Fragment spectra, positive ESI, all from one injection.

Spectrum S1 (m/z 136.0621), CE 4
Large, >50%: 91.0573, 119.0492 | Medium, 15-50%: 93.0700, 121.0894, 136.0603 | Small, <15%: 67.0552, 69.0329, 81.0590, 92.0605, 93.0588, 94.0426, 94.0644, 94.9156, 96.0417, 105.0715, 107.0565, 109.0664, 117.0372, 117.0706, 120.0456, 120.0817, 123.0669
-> Best ion formula, uncertain: C5H6N5+. Some main peaks are unassigned, so the spectrum may be mixed.

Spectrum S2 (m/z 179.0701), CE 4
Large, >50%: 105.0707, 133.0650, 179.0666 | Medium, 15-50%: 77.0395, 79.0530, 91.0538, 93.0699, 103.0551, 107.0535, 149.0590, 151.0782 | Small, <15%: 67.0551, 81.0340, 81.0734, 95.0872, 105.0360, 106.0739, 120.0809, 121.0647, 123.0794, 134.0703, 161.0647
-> Precursor loses CH2O to 149.0590, CH2O2 to 133.0650, C2H2O3 to 105.0707, C3H2O3 to 93.0699. By mass alone: 105.0707 C8H9+, 103.0551 C8H7+, 93.0699 C7H9+, 91.0538 C7H7+, 81.0340 C5H5O+, 67.0551 C5H7+. Possible markers: 91.0538 (benzyl or tropylium).

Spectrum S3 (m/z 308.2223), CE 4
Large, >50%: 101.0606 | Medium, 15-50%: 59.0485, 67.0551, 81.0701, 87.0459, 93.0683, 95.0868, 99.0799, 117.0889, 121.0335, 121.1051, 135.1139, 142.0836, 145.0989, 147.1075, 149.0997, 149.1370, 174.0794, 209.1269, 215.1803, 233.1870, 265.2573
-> Composition C18H30NO3+; not identified further. Some main peaks are unassigned, so the spectrum may be mixed.

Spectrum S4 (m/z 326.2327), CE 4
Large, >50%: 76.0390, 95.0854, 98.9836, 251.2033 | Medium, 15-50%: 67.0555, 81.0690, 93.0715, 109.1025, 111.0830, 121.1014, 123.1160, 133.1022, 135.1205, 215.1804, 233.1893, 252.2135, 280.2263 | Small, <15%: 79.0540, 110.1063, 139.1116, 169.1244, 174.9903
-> Composition C18H32NO4+; not identified further. Another ion of the same compound would help confirm this.

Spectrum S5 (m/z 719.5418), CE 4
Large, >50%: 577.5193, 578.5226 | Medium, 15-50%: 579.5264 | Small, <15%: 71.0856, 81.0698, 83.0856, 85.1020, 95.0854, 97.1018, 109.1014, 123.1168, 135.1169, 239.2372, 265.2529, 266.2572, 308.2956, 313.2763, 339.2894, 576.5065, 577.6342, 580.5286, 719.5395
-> Composition C39H77NO8P+; not identified further. Likely class: Glycerophospholipids. The selected precursor is its M+1 isotope peak.

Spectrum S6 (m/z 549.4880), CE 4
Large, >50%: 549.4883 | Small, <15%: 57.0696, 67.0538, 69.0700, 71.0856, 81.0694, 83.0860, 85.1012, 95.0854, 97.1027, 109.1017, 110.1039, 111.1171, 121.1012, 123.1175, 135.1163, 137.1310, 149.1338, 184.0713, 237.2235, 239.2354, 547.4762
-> By mass alone: 123.1175 C9H15+, 121.1012 C9H13+, 111.1171 C8H15+, 109.1017 C8H13+, 95.0854 C7H11+, 85.1012 C6H13+, 83.0860 C6H11+, 71.0856 C5H11+, 69.0700 C5H9+, 67.0538 C5H7+, 57.0696 C4H9+.

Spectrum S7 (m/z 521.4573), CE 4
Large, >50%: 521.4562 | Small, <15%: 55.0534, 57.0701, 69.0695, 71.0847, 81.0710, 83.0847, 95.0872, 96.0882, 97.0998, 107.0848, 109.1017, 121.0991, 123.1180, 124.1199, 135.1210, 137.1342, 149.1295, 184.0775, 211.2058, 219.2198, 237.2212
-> By mass alone: 109.1017 C8H13+, 69.0695 C5H9+, 57.0701 C4H9+.

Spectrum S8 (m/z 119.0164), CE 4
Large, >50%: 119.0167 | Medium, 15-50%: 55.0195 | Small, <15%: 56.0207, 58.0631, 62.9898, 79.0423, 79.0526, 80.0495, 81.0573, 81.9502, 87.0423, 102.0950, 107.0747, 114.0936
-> Composition C4H7O2S+; not identified further. Another ion of the same compound would help confirm this.

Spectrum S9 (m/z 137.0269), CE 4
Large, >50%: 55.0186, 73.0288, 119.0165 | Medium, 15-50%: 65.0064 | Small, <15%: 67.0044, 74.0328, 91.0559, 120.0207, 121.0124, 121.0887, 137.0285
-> [M+H]+ of C4H8O3S, probably 3-methylsulfinylpropanoic acid, C[S+]([O-])CCC(=O)O. Likely class: Sulfoxides.
Annotated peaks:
  137.0285 = C4H9O3S+ precursor
  119.0165 = C4H7O2S+
  73.0288 = C3H5O2+
  65.0064 = CH5OS+
  55.0186 = C3H3O+
Chance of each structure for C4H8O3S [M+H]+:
  3-methylsulfinylpropanoic acid, C[S+]([O-])CCC(=O)O 72%
  other 28%

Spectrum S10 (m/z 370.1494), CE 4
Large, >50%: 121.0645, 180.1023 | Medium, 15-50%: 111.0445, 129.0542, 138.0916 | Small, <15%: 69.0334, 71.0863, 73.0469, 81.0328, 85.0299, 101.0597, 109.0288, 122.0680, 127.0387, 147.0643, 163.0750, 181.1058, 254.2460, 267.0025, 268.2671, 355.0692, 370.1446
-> By mass alone: 138.0916 C8H12NO+, 111.0445 C6H7O2+, 101.0597 C5H9O2+.

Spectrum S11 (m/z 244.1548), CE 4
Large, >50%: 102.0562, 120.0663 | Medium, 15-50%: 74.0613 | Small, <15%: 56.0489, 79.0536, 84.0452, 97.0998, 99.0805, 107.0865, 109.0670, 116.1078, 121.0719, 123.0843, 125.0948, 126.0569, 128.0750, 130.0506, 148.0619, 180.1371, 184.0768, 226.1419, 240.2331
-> Composition C12H22NO4+; not identified further.

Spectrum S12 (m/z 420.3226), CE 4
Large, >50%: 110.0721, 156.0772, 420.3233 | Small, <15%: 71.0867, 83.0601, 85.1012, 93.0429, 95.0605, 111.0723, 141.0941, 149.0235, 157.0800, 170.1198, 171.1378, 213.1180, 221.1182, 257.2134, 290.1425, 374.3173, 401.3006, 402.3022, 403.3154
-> Tentatively the lipid FA 18:1 amide of histidine (C24H41N3O3, [M+H]+).
Annotated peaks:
  420.3233 = C24H42N3O3+ precursor
  374.3173 = C23H40N3O+
  156.0772 = C6H10N3O2+
  110.0721 = C5H8N3+

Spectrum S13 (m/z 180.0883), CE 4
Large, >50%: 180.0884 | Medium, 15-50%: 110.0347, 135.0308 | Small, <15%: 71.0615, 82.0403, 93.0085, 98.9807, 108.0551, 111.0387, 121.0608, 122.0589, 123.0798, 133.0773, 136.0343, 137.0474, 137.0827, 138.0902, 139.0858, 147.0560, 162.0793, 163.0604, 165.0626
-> [M+H]+ of C7H9N5O; best candidate, uncertain: CN(C)c1nc2nc[nH]c2c(=O)[nH]1. Likely class: Imidazopyrimidines.
Annotated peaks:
  180.0884 = C7H10N5O+ precursor
  137.0827 = C6H9N4+
  135.0308 = C5H3N4O+
  122.0589 = C5H6N4+•
  110.0347 = C4H4N3O+
  82.0403 = C3H4N3+
  71.0615 = C3H7N2+
Chance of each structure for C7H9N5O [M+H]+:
  CN(C)c1nc2nc[nH]c2c(=O)[nH]1 58%
  other 42%

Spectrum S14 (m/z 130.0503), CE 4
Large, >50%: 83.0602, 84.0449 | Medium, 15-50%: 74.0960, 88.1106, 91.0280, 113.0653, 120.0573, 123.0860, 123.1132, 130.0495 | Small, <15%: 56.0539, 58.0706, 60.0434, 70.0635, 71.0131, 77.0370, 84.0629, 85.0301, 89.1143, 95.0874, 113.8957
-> Composition C5H8NO3+; not identified further. Possibly formed in the source.

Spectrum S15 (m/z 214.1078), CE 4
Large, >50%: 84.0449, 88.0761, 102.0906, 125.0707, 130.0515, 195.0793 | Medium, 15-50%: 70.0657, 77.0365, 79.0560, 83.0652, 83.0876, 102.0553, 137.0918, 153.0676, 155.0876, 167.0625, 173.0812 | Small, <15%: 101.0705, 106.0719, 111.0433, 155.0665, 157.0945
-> Composition C10H16NO4+; not identified further. Another ion of the same compound would help confirm this. Some main peaks are unassigned, so the spectrum may be mixed.

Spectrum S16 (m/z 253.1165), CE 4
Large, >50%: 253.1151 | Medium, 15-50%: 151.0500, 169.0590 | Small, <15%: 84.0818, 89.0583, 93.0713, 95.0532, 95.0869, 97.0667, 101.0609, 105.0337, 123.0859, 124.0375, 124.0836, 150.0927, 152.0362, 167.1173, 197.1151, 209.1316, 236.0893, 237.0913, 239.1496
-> Best ion formula, uncertain: C10H18N2NaO4+.
Annotated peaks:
  253.1151 = C10H18N2NaO4+ precursor
  236.0893 = C10H15NNaO4+
  197.1151 = C9H18NaO3+
  169.0590 = C5H10N2NaO3+
  151.0500 = C7H7N2O2+
  124.0375 = C4H7NNaO2+
  105.0337 = C7H5O+
  101.0609 = C5H9O2+
  84.0818 = C5H10N+
Chance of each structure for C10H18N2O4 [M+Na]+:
  valerylglutamine, CCCCC(=O)NC(CCC(N)=O)C(=O)O 15%
  isovalerylglutamine, CC(C)CC(=O)NC(CCC(N)=O)C(=O)O 7%
  other 78%

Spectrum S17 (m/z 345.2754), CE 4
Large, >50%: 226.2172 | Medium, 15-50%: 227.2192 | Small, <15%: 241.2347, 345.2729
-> C18H37N2O4+; most likely C18H36N2O4 as [M+H]+. No structure assigned. Likely class: Carboxylic acids and derivatives.
Annotated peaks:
  345.2729 = C18H37N2O4+ precursor
  226.2172 = C14H28NO+
Chance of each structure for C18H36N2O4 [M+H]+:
  CCCCCCCCCCCC(=O)NCCN(CCO)CC(=O)O 45%
  other 55%

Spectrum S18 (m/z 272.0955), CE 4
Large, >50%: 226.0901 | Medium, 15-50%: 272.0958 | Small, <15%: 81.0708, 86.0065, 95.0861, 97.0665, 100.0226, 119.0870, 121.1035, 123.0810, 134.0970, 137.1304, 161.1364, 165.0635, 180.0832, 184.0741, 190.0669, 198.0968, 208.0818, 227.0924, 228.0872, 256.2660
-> C12H18NO4S+; most likely C12H17NO4S as [M+H]+. No structure assigned. Likely class: Carboxylic acids and derivatives.
Annotated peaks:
  272.0958 = C12H18NO4S+ precursor
  226.0901 = C11H16NO2S+
  123.0810 = C8H11O+
  95.0861 = C7H11+
  86.0065 = C3H4NS+
  81.0708 = C6H9+

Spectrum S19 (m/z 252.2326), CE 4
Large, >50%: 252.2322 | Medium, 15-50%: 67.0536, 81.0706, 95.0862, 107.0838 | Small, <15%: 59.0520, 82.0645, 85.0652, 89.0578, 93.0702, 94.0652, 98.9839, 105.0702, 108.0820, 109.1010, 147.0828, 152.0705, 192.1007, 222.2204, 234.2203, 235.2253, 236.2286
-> Composition C16H30NO+; not identified further.

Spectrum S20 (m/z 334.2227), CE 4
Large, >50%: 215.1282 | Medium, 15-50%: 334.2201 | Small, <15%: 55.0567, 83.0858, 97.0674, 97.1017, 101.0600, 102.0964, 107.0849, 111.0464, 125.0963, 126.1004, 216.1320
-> Ranked ion formulas (unconfirmed): C16H32NO6+, score 0.64. If C16H32NO6+: fragments: 215.1282 C11H19O4+, 125.0963 C8H13O+, 97.1017 C7H13+.

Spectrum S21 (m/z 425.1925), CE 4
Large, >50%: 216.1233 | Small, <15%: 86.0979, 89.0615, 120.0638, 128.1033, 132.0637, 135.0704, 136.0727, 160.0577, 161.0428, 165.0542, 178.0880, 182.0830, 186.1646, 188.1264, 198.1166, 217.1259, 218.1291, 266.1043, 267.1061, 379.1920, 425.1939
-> Best ion formula, uncertain: C20H29N2O8+. Likely class: Carboxylic acids and derivatives.
Annotated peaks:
  425.1939 = C20H29N2O8+ precursor
  216.1233 = C10H18NO4+
Chance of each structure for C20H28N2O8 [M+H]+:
  CC(O)CCC(=O)CC(NC(C)C(=O)NC(Cc1ccc(O)cc1)C(=O)O)C(=O)O 36%
  other 64%

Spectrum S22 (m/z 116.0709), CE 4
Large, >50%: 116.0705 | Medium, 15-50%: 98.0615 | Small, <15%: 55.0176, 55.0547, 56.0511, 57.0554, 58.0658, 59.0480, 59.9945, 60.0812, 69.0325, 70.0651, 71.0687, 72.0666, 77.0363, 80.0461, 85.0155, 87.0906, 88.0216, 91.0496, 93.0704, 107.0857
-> Best ion formula, uncertain: C5H10NO2+. This spectrum alone may not be enough to confirm it.
